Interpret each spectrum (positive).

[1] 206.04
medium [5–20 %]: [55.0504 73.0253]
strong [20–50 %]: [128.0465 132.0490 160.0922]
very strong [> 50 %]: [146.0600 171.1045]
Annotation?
Reads as inorganic or metal-containing ion. A better scan would help confirm this. Eluted at 449 s.

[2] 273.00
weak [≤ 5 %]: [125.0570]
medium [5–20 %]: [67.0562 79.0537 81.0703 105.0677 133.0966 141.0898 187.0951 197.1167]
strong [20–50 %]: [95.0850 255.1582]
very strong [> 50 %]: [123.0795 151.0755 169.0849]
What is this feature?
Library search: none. Formula: undetermined. Eluted at 448 s.

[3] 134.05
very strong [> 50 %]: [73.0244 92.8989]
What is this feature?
Reads as inorganic or metal-containing ion. A better scan would help confirm this. Eluted at 449 s.

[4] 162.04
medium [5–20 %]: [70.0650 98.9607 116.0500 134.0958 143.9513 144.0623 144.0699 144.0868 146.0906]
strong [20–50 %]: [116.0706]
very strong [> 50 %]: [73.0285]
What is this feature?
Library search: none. Formula: undetermined. Fragments with one fitting formula: 73.0285 C3H5O2+. Eluted at 451 s.

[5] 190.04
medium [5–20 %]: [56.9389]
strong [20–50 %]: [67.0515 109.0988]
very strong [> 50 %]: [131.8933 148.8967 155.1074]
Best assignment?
Reads as inorganic or metal-containing ion. A better scan would help confirm this. Eluted at 451 s.

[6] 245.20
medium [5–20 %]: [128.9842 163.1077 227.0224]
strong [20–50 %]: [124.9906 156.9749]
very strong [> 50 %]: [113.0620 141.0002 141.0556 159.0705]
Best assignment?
Reads as inorganic or metal-containing ion. A better scan would help confirm this. Eluted at 448 s.

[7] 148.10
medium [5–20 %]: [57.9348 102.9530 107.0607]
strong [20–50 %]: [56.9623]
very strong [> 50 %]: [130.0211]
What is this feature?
Reads as inorganic or metal-containing ion. A better scan would help confirm this. Eluted at 449 s.

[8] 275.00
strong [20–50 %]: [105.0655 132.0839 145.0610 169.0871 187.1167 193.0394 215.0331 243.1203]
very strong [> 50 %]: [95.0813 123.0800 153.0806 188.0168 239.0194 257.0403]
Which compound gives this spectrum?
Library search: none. Formula: undetermined. Eluted at 451 s.

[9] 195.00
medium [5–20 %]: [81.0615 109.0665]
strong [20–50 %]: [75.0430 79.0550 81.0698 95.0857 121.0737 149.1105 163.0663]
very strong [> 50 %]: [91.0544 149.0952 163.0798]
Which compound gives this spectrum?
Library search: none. Formula: undetermined. Eluted at 448 s.

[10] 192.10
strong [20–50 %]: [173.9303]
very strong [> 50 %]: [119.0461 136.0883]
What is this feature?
Reads as inorganic or metal-containing ion. A better scan would help confirm this. Eluted at 449 s.

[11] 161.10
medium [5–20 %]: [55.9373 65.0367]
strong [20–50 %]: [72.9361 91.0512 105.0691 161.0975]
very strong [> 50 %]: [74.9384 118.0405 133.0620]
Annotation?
Reads as inorganic or metal-containing ion. A better scan would help confirm this. Eluted at 449 s.

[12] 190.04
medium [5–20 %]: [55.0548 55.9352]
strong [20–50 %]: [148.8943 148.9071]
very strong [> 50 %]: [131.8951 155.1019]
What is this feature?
Reads as inorganic or metal-containing ion. A better scan would help confirm this. Eluted at 449 s.

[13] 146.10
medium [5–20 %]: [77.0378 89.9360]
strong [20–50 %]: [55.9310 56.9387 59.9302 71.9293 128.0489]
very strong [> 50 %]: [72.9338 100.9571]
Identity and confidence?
Reads as inorganic or metal-containing ion. Eluted at 449 s.

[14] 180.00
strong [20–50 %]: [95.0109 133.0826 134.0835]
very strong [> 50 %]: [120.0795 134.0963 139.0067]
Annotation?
Reads as inorganic or metal-containing ion. A better scan would help confirm this. Eluted at 450 s.

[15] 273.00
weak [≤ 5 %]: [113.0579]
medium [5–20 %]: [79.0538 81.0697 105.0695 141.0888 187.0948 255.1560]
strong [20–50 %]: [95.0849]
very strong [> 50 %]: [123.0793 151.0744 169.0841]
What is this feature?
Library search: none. Formula: undetermined. Eluted at 451 s.

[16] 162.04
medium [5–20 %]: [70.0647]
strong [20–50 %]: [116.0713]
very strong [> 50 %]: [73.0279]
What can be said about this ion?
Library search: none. Formula: undetermined. Fragments with one fitting formula: 73.0279 C3H5O2+. Eluted at 448 s.

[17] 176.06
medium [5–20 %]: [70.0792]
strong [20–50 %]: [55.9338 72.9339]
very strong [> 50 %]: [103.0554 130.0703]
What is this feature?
Reads as inorganic or metal-containing ion. A better scan would help confirm this. Eluted at 448 s.

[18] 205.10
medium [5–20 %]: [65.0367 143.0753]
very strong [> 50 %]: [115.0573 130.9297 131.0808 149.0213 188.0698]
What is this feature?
Reads as inorganic or metal-containing ion. A better scan would help confirm this. Eluted at 450 s.

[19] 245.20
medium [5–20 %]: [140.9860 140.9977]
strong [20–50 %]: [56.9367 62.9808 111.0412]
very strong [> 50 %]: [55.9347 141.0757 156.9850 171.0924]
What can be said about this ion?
Reads as inorganic or metal-containing ion. A better scan would help confirm this. Eluted at 450 s.

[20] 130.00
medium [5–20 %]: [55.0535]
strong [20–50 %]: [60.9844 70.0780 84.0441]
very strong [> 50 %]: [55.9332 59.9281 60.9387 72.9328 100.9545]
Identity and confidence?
Reads as inorganic or metal-containing ion. Eluted at 450 s.

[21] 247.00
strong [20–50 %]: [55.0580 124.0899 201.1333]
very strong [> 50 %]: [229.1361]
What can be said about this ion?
Reads as inorganic or metal-containing ion. A better scan would help confirm this. Eluted at 448 s.

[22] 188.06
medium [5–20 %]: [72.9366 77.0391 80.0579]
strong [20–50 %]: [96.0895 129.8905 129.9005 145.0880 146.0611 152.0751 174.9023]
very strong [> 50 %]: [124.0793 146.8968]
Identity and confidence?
Reads as inorganic or metal-containing ion. A better scan would help confirm this. Eluted at 451 s.

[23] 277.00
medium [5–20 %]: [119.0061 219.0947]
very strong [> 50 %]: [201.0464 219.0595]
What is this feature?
Reads as inorganic or metal-containing ion. A better scan would help confirm this. Eluted at 450 s.

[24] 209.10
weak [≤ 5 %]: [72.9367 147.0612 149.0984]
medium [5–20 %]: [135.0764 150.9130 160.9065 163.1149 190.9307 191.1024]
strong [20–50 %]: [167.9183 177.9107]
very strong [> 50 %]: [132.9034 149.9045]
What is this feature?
Reads as inorganic or metal-containing ion. The spectrum may be mixed. Eluted at 450 s.

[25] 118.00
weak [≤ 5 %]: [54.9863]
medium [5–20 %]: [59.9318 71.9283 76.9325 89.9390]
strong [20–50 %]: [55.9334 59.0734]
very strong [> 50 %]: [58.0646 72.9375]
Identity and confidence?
Reads as inorganic or metal-containing ion. Eluted at 450 s.

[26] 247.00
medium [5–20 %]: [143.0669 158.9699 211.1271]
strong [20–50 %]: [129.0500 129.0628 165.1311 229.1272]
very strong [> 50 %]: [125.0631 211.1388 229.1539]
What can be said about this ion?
Reads as inorganic or metal-containing ion. A better scan would help confirm this. Eluted at 450 s.

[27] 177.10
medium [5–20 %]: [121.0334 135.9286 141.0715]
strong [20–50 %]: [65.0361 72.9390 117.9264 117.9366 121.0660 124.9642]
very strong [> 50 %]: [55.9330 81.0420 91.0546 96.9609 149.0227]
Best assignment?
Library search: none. Formula: undetermined. Eluted at 450 s.

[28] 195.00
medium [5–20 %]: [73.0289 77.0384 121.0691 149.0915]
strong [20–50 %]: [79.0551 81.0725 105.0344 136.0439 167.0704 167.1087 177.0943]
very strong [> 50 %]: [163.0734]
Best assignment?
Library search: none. Formula: undetermined. Eluted at 450 s.

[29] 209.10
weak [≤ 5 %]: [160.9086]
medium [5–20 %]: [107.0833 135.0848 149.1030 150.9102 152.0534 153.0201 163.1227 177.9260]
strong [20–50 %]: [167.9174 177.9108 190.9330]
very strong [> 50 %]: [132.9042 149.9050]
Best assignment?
Reads as inorganic or metal-containing ion. Eluted at 448 s.

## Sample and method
Sample origin: Mus musculus
Instrument: ABI Sciex 5600 TripleTOF
Sample: material: serum; treatment: none (chow diet); genotype: Ahr heterozygous (Ahr+/-); chromatography: Reversed phase; ACQUITY UPLC BEH C18 (100 x 2.1mm,1.7um)
Title: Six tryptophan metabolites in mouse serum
